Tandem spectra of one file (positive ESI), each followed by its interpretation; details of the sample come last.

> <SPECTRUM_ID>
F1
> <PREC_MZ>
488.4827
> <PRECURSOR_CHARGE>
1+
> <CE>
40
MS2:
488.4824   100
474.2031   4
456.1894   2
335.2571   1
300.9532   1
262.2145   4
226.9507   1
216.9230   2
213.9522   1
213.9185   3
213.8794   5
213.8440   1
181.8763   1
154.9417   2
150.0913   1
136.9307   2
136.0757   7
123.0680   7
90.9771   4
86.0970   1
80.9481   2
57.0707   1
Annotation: Ion formula probably C33H62NO+. Elutes at 8.7 min.

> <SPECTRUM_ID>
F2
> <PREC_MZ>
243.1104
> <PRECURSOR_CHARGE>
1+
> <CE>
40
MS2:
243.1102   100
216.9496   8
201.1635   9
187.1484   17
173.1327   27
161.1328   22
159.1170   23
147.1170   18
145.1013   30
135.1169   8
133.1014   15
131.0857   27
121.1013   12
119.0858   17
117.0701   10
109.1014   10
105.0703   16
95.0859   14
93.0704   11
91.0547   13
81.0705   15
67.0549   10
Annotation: Low-mass fragments fit 147.1170 C11H15+, 145.1013 C11H13+, 135.1169 C10H15+, 133.1014 C10H13+, 131.0857 C10H11+, 121.1013 C9H13+, 119.0858 C9H11+, 117.0701 C9H9+, 109.1014 C8H13+, 105.0703 C8H9+, 95.0859 C7H11+, 93.0704 C7H9+, 91.0547 C7H7+, 81.0705 C6H9+, 67.0549 C5H7+. Possible markers: 91.0547 (benzyl or tropylium). The spectrum may be mixed. Elutes at 8.8 min.

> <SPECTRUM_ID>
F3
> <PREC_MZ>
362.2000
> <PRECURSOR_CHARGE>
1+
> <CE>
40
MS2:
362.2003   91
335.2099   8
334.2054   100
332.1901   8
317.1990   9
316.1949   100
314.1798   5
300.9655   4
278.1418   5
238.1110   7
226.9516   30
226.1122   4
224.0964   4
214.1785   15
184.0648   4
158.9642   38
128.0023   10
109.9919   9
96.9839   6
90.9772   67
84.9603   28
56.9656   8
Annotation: Reads as calcium adduct ion (CaC16H35N2O2Cl+). Elutes at 8.8 min.

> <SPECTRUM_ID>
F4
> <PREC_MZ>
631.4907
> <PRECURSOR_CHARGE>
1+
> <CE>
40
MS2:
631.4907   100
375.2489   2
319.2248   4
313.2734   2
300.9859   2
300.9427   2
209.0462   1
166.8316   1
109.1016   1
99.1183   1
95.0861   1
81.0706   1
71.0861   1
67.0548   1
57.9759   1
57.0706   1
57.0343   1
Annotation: Ion formula probably C37H68NaO6+. Elutes at 8.8 min.
Assigned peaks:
57.0343 C3H5O+
57.0706 C4H9+
67.0548 C5H7+
71.0861 C5H11+
81.0706 C6H9+
95.0861 C7H11+
109.1016 C8H13+
313.2734 C19H37O3+
319.2248 C18H32NaO3+
631.4907 C37H68NaO6+ precursor

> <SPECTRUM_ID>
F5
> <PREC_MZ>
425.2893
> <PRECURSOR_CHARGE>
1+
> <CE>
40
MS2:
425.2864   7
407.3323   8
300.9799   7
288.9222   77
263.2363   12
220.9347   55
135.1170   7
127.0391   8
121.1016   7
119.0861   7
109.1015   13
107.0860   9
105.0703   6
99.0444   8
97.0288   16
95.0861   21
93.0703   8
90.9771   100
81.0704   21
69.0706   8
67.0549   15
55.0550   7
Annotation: Ion formula probably C24H41O6+. This spectrum alone may not be enough to confirm it. Much of the strong signal is not assigned to this ion. The spectrum may be mixed. Elutes at 8.8 min.

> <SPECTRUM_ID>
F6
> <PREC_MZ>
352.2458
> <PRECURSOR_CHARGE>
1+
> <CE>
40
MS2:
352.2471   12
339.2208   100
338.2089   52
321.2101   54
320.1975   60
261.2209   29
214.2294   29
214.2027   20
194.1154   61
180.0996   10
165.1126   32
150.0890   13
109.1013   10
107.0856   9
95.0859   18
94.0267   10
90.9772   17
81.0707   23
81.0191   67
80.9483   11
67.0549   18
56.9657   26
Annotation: Low-mass fragments fit 109.1013 C8H13+, 107.0856 C8H11+, 95.0859 C7H11+, 81.0707 C6H9+, 67.0549 C5H7+. Elutes at 8.8 min.

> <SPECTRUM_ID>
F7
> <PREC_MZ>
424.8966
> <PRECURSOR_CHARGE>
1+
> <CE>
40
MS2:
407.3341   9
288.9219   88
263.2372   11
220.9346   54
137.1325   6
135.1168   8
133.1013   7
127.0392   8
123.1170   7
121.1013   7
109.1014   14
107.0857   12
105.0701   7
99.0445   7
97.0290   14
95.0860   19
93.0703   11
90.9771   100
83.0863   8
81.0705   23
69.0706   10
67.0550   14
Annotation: Low-mass fragments fit 137.1325 C10H17+, 135.1168 C10H15+, 133.1013 C10H13+, 127.0392 C6H7O3+, 123.1170 C9H15+, 121.1013 C9H13+, 109.1014 C8H13+, 107.0857 C8H11+, 105.0701 C8H9+, 99.0445 C5H7O2+, 97.0290 C5H5O2+, 95.0860 C7H11+, 93.0703 C7H9+, 83.0863 C6H11+, 81.0705 C6H9+, 69.0706 C5H9+, 67.0550 C5H7+. The spectrum may be mixed. Elutes at 8.7 min.

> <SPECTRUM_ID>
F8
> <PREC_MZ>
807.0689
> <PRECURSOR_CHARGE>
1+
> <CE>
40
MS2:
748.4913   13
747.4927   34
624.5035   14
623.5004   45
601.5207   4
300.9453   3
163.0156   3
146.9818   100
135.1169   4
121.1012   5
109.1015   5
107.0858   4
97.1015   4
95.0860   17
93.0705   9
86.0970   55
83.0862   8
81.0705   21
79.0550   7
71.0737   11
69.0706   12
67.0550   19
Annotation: Low-mass fragments fit 109.1015 C8H13+, 95.0860 C7H11+, 93.0705 C7H9+, 86.0970 C5H12N+, 83.0862 C6H11+, 81.0705 C6H9+, 79.0550 C6H7+, 69.0706 C5H9+, 67.0550 C5H7+. Possible markers: 86.0970 (leucine or isoleucine immonium). The spectrum may be mixed. Elutes at 8.7 min.

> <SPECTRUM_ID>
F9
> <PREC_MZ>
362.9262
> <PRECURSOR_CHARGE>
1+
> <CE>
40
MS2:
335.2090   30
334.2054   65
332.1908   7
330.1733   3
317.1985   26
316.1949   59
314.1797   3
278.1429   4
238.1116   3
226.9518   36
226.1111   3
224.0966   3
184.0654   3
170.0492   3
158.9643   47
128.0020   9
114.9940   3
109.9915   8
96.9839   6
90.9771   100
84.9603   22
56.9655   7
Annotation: Reads as inorganic or metal-containing ion. This scan alone may not settle the call. The spectrum may be mixed. Elutes at 8.8 min.

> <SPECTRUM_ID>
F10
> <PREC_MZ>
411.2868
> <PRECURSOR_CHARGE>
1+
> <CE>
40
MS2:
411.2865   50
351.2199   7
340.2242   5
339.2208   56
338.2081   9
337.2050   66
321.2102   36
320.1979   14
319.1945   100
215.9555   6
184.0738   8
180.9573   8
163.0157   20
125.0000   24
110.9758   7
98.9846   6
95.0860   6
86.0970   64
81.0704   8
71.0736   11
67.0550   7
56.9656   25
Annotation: Low-mass fragments fit 95.0860 C7H11+, 86.0970 C5H12N+, 81.0704 C6H9+, 67.0550 C5H7+. The spectrum may be mixed. Elutes at 8.8 min.

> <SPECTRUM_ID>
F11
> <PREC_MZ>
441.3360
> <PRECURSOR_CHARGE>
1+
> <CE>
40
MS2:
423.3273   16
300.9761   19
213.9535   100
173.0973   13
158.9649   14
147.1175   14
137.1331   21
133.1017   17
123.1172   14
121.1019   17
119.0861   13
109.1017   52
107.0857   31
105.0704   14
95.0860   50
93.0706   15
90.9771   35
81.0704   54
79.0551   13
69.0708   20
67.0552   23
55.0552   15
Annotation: Ion formula C29H45O3+; adduct and structure open. Elutes at 8.8 min.
Assigned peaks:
55.0552 C4H7+
67.0552 C5H7+
69.0708 C5H9+
79.0551 C6H7+
81.0704 C6H9+
93.0706 C7H9+
95.0860 C7H11+
105.0704 C8H9+
107.0857 C8H11+
109.1017 C8H13+
119.0861 C9H11+
121.1019 C9H13+
123.1172 C9H15+
133.1017 C10H13+
137.1331 C10H17+
147.1175 C11H15+
173.0973 C12H13O+
423.3273 C29H43O2+ (H2O lost)

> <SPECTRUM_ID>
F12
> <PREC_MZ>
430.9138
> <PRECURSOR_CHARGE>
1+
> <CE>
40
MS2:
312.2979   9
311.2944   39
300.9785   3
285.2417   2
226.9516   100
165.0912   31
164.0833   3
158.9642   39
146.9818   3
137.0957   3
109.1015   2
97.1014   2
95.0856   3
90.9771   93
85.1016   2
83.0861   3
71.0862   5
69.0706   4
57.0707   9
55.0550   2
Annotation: Reads as inorganic or metal-containing ion. Elutes at 8.7 min.

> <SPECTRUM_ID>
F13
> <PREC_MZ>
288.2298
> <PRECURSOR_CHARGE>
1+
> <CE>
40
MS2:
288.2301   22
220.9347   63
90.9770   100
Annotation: Ion formula C17H31NNaO+; adduct and structure open. Another ion of the same compound would help confirm this. Much of the strong signal is not assigned to this ion. The spectrum may be mixed. Elutes at 8.8 min.

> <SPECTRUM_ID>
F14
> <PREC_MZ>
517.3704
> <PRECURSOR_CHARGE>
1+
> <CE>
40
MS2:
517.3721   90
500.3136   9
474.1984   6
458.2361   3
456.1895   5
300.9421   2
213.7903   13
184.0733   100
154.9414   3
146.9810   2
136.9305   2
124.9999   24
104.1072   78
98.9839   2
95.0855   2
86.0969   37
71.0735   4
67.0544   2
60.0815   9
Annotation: Low-mass fragments fit 104.1072 C5H14NO+, 86.0969 C5H12N+, 60.0815 C3H10N+. Possible markers: 104.1072 (choline). Elutes at 8.7 min.

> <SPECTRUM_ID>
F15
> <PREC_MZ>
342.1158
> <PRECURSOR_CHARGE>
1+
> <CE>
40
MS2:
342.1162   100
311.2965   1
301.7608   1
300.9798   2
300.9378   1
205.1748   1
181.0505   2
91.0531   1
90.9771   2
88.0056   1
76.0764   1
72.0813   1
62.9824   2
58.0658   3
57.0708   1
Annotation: Low-mass fragments fit 76.0764 C3H10NO+, 72.0813 C4H10N+, 58.0658 C3H8N+. Elutes at 8.8 min.

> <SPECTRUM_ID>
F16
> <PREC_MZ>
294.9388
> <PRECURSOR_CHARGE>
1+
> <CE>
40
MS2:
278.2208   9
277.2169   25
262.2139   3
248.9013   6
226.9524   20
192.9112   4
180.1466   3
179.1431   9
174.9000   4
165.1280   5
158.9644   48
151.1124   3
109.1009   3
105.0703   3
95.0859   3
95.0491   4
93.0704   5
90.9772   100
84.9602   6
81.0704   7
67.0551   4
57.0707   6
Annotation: Reads as salt cluster ion (C4O4F6Na3+). The spectrum may be mixed. Elutes at 8.7 min.

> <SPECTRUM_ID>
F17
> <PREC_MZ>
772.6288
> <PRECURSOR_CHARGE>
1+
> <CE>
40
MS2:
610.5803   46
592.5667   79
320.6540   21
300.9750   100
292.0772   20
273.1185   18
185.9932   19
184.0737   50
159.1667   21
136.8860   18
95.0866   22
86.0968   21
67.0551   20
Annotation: Neutral losses: C6H12O6 to 592.5667. Low-mass fragments fit 86.0968 C5H12N+. Elutes at 8.7 min.

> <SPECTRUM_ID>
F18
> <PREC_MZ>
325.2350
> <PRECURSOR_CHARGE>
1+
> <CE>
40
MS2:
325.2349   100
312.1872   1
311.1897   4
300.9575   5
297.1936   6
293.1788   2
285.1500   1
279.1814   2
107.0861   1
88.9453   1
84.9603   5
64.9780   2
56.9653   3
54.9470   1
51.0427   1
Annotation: Ion formula C17H34NaO4+; adduct and structure open. Another ion of the same compound would help confirm this. Elutes at 8.7 min.

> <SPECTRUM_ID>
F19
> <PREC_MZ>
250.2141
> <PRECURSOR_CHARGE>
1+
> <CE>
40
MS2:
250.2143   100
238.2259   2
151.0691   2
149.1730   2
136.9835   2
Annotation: Ion formula C14H29NNaO+; adduct and structure open. Another ion of the same compound would help confirm this. Elutes at 8.7 min.

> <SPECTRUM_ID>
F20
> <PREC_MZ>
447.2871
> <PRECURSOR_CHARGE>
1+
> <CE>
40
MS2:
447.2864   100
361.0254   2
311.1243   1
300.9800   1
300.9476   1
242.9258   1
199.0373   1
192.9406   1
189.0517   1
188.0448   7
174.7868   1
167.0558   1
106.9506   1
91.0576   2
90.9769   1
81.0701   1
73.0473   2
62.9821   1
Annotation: Ion formula probably C28H40NaO3+. Elutes at 8.8 min.

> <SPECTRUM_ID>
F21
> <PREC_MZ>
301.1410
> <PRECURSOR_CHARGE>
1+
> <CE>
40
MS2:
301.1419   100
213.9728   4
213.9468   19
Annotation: Ion formula C16H22NaO4+; adduct and structure open. This scan alone may not settle the call. The spectrum may be mixed. Elutes at 8.8 min.

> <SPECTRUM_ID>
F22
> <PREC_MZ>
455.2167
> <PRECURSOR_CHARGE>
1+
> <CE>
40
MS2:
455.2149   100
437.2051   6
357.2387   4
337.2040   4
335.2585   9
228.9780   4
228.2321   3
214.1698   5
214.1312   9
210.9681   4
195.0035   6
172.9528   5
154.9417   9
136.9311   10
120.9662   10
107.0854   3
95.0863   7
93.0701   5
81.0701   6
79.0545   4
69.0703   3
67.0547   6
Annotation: Low-mass fragments fit 107.0854 C8H11+, 95.0863 C7H11+, 93.0701 C7H9+, 81.0701 C6H9+, 79.0545 C6H7+, 69.0703 C5H9+, 67.0547 C5H7+. Elutes at 8.8 min.

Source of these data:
Source: Triticum aestivum
Mass spectrometer: Thermo Q Exactive HF-X Orbitrap
Sample: material: grain; strain: Zhengmai 7698; extract: 80% methanol; method: positive polarity, C18; cultivar: ZM7698; sample source: wheat grains
Study: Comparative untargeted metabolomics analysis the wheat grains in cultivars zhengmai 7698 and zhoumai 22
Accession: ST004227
